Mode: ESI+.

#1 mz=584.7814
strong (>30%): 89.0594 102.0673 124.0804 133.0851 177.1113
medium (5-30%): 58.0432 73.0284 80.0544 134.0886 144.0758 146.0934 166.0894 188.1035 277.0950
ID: Low-mass fragments fit 89.0594 C4H9O2+, 73.0284 C3H5O2+. Retention 4.9 min.

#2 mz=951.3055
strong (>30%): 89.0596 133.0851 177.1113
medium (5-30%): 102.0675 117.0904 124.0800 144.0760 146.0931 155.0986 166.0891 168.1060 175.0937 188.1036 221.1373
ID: Low-mass fragments fit 117.0904 C6H13O2+, 89.0596 C4H9O2+. Retention 4.9 min.

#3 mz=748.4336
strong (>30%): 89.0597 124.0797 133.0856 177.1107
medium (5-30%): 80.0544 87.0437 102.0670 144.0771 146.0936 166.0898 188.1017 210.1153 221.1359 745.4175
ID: Low-mass fragments fit 133.0856 C6H13O3+, 89.0597 C4H9O2+, 87.0437 C4H7O2+. Retention 4.9 min.

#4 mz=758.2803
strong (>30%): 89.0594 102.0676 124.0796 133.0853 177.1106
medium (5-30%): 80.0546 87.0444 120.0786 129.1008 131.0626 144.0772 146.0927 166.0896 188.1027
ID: Low-mass fragments fit 133.0853 C6H13O3+, 89.0594 C4H9O2+, 87.0444 C4H7O2+. Retention 5.0 min.

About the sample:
Species: Homo sapiens
MS platform: impact
Sample: clinical group: inflammatory bowel disease; material: intestinal biopsy
Tags: IBD, Biopsy, GNPS, metabolomics
Accession: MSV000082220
